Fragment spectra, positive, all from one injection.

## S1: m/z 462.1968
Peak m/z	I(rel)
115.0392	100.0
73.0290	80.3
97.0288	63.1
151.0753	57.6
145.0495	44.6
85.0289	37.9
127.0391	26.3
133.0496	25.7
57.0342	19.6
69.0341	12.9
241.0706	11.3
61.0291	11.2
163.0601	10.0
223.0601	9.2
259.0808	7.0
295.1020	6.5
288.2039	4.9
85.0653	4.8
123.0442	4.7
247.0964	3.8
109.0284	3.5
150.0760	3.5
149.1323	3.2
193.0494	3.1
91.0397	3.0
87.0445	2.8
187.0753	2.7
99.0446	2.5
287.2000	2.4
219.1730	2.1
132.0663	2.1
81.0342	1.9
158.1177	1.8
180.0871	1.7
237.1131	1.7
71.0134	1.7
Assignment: [M+NH4]+ of C20H28O11; a weak lead is C=CCc1ccc(O)c(OC2OC(COC3OCC(O)C(O)C3O)C(O)C(O)C2O)c1 or something close to it. Class: Organooxygen compounds. (p = 0.51). Eluted at 4.7 min.
Chance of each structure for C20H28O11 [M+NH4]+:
  Forsythenside L, C=CCc1ccc(OC2OC(COC3OCC(O)C(O)C3O)C(O)C(O)C2O)c(O)c1: 11%
  C=CCc1ccc(O)c(OC2OC(COC3OCC(O)C(O)C3O)C(O)C(O)C2O)c1: 11%
  something else: 78%
Annotated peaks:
  295.1020: C11H19O9+
  259.0808: C11H15O7+
  241.0706: C11H13O6+
  223.0601: C11H11O5+
  163.0601: C6H11O5+
  151.0753: C9H11O2+
  145.0495: C6H9O4+
  133.0496: C5H9O4+
  127.0391: C6H7O3+
  123.0442: C7H7O2+
  115.0392: C5H7O3+
  97.0288: C5H5O2+
  85.0653: C5H9O+
  85.0289: C4H5O2+
  73.0290: C3H5O2+
  69.0341: C4H5O+
  61.0291: C2H5O2+
  57.0342: C3H5O+

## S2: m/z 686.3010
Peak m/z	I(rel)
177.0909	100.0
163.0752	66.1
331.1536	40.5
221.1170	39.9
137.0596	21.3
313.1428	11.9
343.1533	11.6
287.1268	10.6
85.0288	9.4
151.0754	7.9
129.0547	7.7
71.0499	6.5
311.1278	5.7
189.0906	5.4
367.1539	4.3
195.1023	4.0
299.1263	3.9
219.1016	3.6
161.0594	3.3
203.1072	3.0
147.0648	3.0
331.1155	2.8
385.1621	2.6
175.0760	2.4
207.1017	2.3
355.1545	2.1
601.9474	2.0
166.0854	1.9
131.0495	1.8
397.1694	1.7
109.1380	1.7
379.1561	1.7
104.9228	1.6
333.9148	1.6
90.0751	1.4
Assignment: [M+NH4]+ of C32H44O15; a weak lead is COc1cc(C2Oc3c(OC)cc(CCCOC4OC(CO)C(O)C(O)C4O)cc3C2COC2OC(C)C(O)C(O)C2O)ccc1O or something close to it. (p = 0.53). Eluted at 4.6 min.
Chance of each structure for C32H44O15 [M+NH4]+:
  COc1cc(C2Oc3c(OC)cc(CCCO)cc3C2COC2OC(COC3OC(C)C(O)C(O)C3O)C(O)C(O)C2O)ccc1O: 18%
  COc1cc(C2Oc3c(OC)cc(CCCOC4OC(CO)C(O)C(O)C4O)cc3C2COC2OC(C)C(O)C(O)C2O)ccc1O: 14%
  COc1cc(C2Oc3c(OC)cc(CCCO)cc3C2COC2OC(CO)C(O)C(O)C2O)ccc1OC1OC(C)C(O)C(O)C1O (in silico): 6%
  something else: 62%
Annotated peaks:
  367.1539: C22H23O5+
  343.1533: C20H23O5+
  331.1536: C19H23O5+
  313.1428: C19H21O4+
  311.1278: C19H19O4+
  287.1268: C17H19O4+
  221.1170: C13H17O3+
  189.0906: C12H13O2+
  177.0909: C11H13O2+
  163.0752: C10H11O2+
  151.0754: C9H11O2+
  137.0596: C8H9O2+
  129.0547: C6H9O3+
  85.0288: C4H5O2+
  71.0499: C4H7O+

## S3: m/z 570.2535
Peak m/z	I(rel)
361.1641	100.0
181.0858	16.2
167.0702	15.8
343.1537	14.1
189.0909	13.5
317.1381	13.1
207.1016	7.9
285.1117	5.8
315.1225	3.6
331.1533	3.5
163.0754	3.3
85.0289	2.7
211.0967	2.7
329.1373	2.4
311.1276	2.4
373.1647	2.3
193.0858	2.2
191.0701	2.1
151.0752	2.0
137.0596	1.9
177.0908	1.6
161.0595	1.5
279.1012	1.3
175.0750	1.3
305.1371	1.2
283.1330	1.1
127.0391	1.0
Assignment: [M+NH4]+ of C27H36O12; a weak lead is COc1cc(C2Oc3c(OC)cc(CCCO)cc3C2COC2OC(CO)C(O)C(O)C2O)cc(OC)c1O or something close to it. Class: 2-arylbenzofuran flavonoids. (p = 0.52). Eluted at 4.6 min.
Annotated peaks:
  361.1641: C20H25O6+
  343.1537: C20H23O5+
  317.1381: C18H21O5+
  285.1117: C17H17O4+
  207.1016: C12H15O3+
  189.0909: C12H13O2+
  181.0858: C10H13O3+
  167.0702: C9H11O3+

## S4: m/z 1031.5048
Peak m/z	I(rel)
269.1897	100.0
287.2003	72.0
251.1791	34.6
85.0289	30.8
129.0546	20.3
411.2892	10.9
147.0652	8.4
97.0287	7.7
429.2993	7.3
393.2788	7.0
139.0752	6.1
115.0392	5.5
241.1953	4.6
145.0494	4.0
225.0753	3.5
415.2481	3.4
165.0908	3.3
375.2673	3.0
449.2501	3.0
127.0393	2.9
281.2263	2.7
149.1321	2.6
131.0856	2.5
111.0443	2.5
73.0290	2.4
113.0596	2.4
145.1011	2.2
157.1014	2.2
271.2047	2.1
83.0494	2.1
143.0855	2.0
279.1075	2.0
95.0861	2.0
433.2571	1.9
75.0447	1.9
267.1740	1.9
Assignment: [M+H-H2O]+ of C50H80O23; a weak lead is Ruscoside, C=C(CCC1(O)OC2CC3C4CC=C5CC(OC6OCC(O)C(O)C6OC6OC(C)C(O)C(OC7OC(CO)C(O)C(O)C7O)C6O)CC(O)C5(C)C4CCC3(C)C2C1C)COC1OC(CO)C(O)C(O)C1O or something close to it. Class: Steroids and steroid derivatives. (p = 0.51). Eluted at 4.5 min.
Annotated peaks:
  429.2993: C27H41O4+
  411.2892: C27H39O3+
  393.2788: C27H37O2+
  287.2003: C19H27O2+
  269.1897: C19H25O+
  251.1791: C19H23+
  241.1953: C18H25+
  147.0652: C6H11O4+
  145.0494: C6H9O4+
  139.0752: C8H11O2+
  129.0546: C6H9O3+
  115.0392: C5H7O3+
  97.0287: C5H5O2+
  85.0289: C4H5O2+

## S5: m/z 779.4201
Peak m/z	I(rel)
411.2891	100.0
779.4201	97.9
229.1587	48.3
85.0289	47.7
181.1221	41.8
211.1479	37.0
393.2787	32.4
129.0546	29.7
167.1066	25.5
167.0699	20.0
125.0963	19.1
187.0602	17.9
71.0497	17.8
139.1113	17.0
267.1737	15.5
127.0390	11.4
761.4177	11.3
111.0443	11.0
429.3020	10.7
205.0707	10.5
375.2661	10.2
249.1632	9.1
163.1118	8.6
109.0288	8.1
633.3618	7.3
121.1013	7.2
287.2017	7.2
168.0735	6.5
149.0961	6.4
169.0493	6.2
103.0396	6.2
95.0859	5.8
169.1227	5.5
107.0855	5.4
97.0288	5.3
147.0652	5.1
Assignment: Tentative composition C41H63O14+. (p = 0.87). Eluted at 5.1 min.
Annotated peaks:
  779.4201: C41H63O14+ precursor
  633.3618: C35H53O10+
  411.2891: C27H39O3+
  393.2787: C27H37O2+
  267.1737: C19H23O+
  249.1632: C19H21+
  229.1587: C16H21O+
  211.1479: C16H19+
  205.0707: C8H13O6+
  187.0602: C8H11O5+
  181.1221: C11H17O2+
  169.1227: C10H17O2+
  169.0493: C8H9O4+
  167.1066: C10H15O2+
  167.0699: C9H11O3+
  163.1118: C11H15O+
  149.0961: C10H13O+
  147.0652: C6H11O4+
  139.1113: C9H15O+
  129.0546: C6H9O3+
  127.0390: C6H7O3+
  125.0963: C8H13O+
  121.1013: C9H13+
  111.0443: C6H7O2+
  109.0288: C6H5O2+
  107.0855: C8H11+
  103.0396: C4H7O3+
  97.0288: C5H5O2+
  95.0859: C7H11+
  85.0289: C4H5O2+
  71.0497: C4H7O+

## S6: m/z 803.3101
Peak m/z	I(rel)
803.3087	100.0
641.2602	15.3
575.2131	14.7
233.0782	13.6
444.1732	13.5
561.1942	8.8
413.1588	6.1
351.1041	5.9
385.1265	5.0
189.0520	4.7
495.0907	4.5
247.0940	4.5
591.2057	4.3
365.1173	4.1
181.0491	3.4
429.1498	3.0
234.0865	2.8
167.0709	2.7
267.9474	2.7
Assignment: C38H52NaO17+; most likely C38H52O17 as [M+Na]+. No structure assigned. (p = 0.75). Eluted at 4.9 min.
Annotated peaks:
  803.3087: C38H52NaO17+ precursor
  641.2602: C34H41O12+
  575.2131: C29H35O12+
  561.1942: C26H34NaO12+
  495.0907: C23H20NaO11+
  429.1498: C30H21O3+
  413.1588: C23H25O7+
  385.1265: C19H22NaO7+
  365.1173: C25H17O3+
  351.1041: C15H20NaO8+
  247.0940: C12H16NaO4+
  234.0865: C11H15NaO4+•
  233.0782: C11H14NaO4+
  189.0520: C9H10NaO3+
  181.0491: C9H9O4+
  167.0709: C9H11O3+

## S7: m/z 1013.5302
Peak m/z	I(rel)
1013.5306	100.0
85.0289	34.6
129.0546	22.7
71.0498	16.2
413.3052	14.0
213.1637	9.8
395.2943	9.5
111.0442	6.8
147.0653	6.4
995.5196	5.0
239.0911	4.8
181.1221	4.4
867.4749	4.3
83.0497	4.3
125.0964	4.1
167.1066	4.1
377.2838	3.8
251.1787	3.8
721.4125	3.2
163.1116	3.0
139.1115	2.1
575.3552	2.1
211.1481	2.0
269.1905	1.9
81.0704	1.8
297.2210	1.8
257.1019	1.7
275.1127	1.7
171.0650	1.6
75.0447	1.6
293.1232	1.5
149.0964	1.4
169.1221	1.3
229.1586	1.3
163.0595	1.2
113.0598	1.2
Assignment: [M+H-H2O]+ of C51H82O21; a weak lead is CC1CCC2(OC1)OC1CC3C4CC=C5CC(OC6OC(CO)C(O)C(O)C6OC6OC(C)C(OC7OC(C)C(OC8OC(C)C(O)C(O)C8O)C(O)C7O)C(O)C6O)CCC5(C)C4CCC3(C)C1(O)C2C or something close to it. (p = 0.52). Eluted at 5.0 min.
Annotated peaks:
  1013.5306: C51H81O20+ precursor
  995.5196: C51H79O19+
  867.4749: C45H71O16+
  413.3052: C27H41O3+
  395.2943: C27H39O2+
  377.2838: C27H37O+
  297.2210: C21H29O+
  293.1232: C12H21O8+
  275.1127: C12H19O7+
  269.1905: C19H25O+
  257.1019: C12H17O6+
  251.1787: C19H23+
  239.0911: C12H15O5+
  213.1637: C16H21+
  211.1481: C16H19+
  181.1221: C11H17O2+
  171.0650: C8H11O4+
  167.1066: C10H15O2+
  163.1116: C11H15O+
  149.0964: C10H13O+
  147.0653: C6H11O4+
  139.1115: C9H15O+
  129.0546: C6H9O3+
  125.0964: C8H13O+
  111.0442: C6H7O2+
  85.0289: C4H5O2+
  83.0497: C5H7O+
  81.0704: C6H9+
  75.0447: C3H7O2+
  71.0498: C4H7O+

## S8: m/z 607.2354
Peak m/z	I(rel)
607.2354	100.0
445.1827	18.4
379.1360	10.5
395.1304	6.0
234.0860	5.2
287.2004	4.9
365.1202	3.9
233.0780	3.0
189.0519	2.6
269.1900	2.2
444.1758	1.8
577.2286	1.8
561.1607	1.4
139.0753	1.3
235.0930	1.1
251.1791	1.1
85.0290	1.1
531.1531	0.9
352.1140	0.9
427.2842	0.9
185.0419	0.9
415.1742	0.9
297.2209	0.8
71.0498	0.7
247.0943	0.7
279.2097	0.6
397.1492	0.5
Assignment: [M+Na]+ of C28H40O13; a weak lead is COc1cc(CCCO)cc(OC)c1OC(CO)Cc1cc(OC)c(OC2OC(CO)C(O)C(O)C2O)c(OC)c1 or something close to it. (p = 0.51). Eluted at 4.6 min.
Chance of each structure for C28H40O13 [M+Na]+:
  COc1cc(CCCO)cc(OC)c1OC(CO)Cc1cc(OC)c(OC2OC(CO)C(O)C(O)C2O)c(OC)c1: 51%
  something else: 49%
Annotated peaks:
  607.2354: C28H40NaO13+ precursor
  445.1827: C22H30NaO8+
  415.1742: C23H27O7+
  395.1304: C17H24NaO9+
  379.1360: C17H24NaO8+
  365.1202: C16H22NaO8+
  297.2209: C21H29O+
  287.2004: C19H27O2+
  269.1900: C19H25O+
  251.1791: C19H23+
  234.0860: C11H15NaO4+•
  233.0780: C11H14NaO4+
  189.0519: C9H10NaO3+
  185.0419: C6H10NaO5+
  139.0753: C8H11O2+
  85.0290: C4H5O2+
  71.0498: C4H7O+

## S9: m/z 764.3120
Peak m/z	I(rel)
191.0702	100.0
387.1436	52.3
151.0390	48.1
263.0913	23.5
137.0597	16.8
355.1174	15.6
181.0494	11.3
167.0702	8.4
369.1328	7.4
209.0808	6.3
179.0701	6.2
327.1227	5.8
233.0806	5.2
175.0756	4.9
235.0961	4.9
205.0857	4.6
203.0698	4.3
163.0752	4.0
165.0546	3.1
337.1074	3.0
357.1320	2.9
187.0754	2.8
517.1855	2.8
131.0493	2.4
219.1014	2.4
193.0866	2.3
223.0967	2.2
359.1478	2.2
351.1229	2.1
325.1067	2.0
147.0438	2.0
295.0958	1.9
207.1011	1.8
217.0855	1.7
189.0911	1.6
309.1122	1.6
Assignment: [M+NH4]+ of C37H46O16; a weak lead is COc1cc(C2OC(c3cc(OC)c(OC(CO)C(O)c4ccc(OC5OC(CO)C(O)C(O)C5O)c(OC)c4)c(OC)c3)C3COCC23)ccc1O or something close to it. (p = 0.52). Eluted at 5.0 min.
Annotated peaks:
  387.1436: C21H23O7+
  369.1328: C21H21O6+
  355.1174: C20H19O6+
  327.1227: C19H19O5+
  263.0913: C14H15O5+
  235.0961: C13H15O4+
  233.0806: C13H13O4+
  209.0808: C11H13O4+
  205.0857: C12H13O3+
  203.0698: C12H11O3+
  191.0702: C11H11O3+
  181.0494: C9H9O4+
  179.0701: C10H11O3+
  175.0756: C11H11O2+
  167.0702: C9H11O3+
  163.0752: C10H11O2+
  151.0390: C8H7O3+
  137.0597: C8H9O2+

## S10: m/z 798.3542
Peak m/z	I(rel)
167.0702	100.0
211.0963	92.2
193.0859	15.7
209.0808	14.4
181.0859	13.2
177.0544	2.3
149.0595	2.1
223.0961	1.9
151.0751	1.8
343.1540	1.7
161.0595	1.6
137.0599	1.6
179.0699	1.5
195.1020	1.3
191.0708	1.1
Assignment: C38H56NO17+; most likely C38H52O17 as [M+NH4]+. No structure assigned. Class: Lignan glycosides. (p = 0.84). Eluted at 4.9 min.
Annotated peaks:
  211.0963: C11H15O4+
  209.0808: C11H13O4+
  193.0859: C11H13O3+
  181.0859: C10H13O3+
  167.0702: C9H11O3+

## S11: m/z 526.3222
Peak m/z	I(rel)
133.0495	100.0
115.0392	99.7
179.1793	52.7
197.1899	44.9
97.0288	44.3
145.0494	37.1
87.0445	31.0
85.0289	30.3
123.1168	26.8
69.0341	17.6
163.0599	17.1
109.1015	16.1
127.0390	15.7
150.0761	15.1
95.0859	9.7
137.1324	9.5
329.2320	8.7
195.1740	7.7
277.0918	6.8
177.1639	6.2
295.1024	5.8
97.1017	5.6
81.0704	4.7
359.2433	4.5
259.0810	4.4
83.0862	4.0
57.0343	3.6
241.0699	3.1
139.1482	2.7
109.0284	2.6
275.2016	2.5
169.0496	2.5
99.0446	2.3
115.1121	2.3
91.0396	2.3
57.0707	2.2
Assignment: [M+NH4]+ of C24H44O11; a weak lead is CC(O)CCC1C(C)CC(OC2OC(COC3OCC(O)(CO)C3O)C(O)C(O)C2O)CC1(C)C or something close to it. (p = 0.51). Eluted at 4.5 min.
Annotated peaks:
  359.2433: C19H35O6+
  329.2320: C18H33O5+
  295.1024: C11H19O9+
  277.0918: C11H17O8+
  259.0810: C11H15O7+
  197.1899: C13H25O+
  195.1740: C13H23O+
  179.1793: C13H23+
  177.1639: C13H21+
  163.0599: C6H11O5+
  150.0761: C5H12NO4+
  145.0494: C6H9O4+
  137.1324: C10H17+
  133.0495: C5H9O4+
  127.0390: C6H7O3+
  123.1168: C9H15+
  115.0392: C5H7O3+
  109.1015: C8H13+
  97.1017: C7H13+
  97.0288: C5H5O2+
  95.0859: C7H11+
  87.0445: C4H7O2+
  85.0289: C4H5O2+
  81.0704: C6H9+
  69.0341: C4H5O+

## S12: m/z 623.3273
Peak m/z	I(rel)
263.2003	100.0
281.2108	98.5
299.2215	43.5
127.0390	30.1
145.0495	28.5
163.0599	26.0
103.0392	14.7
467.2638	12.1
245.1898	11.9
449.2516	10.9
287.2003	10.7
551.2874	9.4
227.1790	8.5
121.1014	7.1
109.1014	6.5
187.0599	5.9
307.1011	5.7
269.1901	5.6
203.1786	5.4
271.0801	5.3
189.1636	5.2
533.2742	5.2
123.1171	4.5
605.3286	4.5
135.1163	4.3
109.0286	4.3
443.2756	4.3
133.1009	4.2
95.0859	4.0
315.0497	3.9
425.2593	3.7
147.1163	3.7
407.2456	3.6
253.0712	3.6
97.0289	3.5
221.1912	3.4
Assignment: C29H51O14+; most likely C29H50O14 as [M+H]+. No structure assigned. (p = 0.81). Eluted at 4.6 min.
Annotated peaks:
  533.2742: C29H41O9+
  299.2215: C17H31O4+
  287.2003: C19H27O2+
  281.2108: C17H29O3+
  269.1901: C19H25O+
  263.2003: C17H27O2+
  245.1898: C17H25O+
  227.1790: C17H23+
  203.1786: C15H23+
  189.1636: C14H21+
  187.0599: C8H11O5+
  163.0599: C6H11O5+
  145.0495: C6H9O4+
  135.1163: C10H15+
  133.1009: C10H13+
  127.0390: C6H7O3+
  123.1171: C9H15+
  121.1014: C9H13+
  109.1014: C8H13+
  109.0286: C6H5O2+
  103.0392: C4H7O3+
  95.0859: C7H11+

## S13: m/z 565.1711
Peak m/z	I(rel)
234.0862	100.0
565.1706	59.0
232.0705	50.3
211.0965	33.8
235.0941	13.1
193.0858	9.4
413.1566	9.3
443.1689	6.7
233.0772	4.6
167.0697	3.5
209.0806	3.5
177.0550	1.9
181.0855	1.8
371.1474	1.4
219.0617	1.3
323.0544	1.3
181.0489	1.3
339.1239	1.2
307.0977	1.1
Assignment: C25H34NaO11S+; most likely C25H34O11S as [M+Na]+. No structure assigned. (p = 0.76). Eluted at 4.9 min.
Annotated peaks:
  565.1706: C25H34NaO11S+ precursor
  413.1566: C21H26NaO7+
  235.0941: C11H16NaO4+
  234.0862: C11H15NaO4+•
  232.0705: C11H13NaO4+•
  211.0965: C11H15O4+
  193.0858: C11H13O3+

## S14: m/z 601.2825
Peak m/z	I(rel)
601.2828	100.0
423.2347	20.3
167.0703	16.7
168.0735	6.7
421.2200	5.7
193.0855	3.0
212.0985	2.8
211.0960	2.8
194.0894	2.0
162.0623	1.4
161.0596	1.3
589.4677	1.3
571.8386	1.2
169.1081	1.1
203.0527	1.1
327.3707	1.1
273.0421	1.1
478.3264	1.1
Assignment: C27H46NaO13+; most likely C27H46O13 as [M+Na]+. No structure assigned. A better scan would help confirm this. (p = 0.92). Eluted at 4.6 min.
Annotated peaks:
  601.2828: C27H46NaO13+ precursor
  423.2347: C21H36NaO7+
  421.2200: C21H34NaO7+
  211.0960: C11H15O4+
  203.0527: C6H12NaO6+
  193.0855: C11H13O3+
  167.0703: C9H11O3+
  161.0596: C10H9O2+

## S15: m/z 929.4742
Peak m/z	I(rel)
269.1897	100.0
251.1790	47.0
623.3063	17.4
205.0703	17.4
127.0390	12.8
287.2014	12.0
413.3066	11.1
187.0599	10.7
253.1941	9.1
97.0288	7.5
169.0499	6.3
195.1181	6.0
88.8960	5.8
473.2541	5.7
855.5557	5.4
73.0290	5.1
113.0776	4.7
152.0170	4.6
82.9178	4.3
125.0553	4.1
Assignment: C46H73O19+; most likely C46H72O19 as [M+H]+. No structure assigned. (p = 0.84). Eluted at 4.8 min.
Annotated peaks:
  623.3063: C32H47O12+
  473.2541: C27H37O7+
  287.2014: C19H27O2+
  269.1897: C19H25O+
  253.1941: C19H25+
  251.1790: C19H23+
  205.0703: C8H13O6+
  187.0599: C8H11O5+
  169.0499: C8H9O4+
  127.0390: C6H7O3+
  97.0288: C5H5O2+
  73.0290: C3H5O2+

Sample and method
Organism or sample type: Arisaema triphyllum
Mass spectrometer: Orbitrap Fusion
Material: stem
Setting: botanical garden, adult live plants
Dataset: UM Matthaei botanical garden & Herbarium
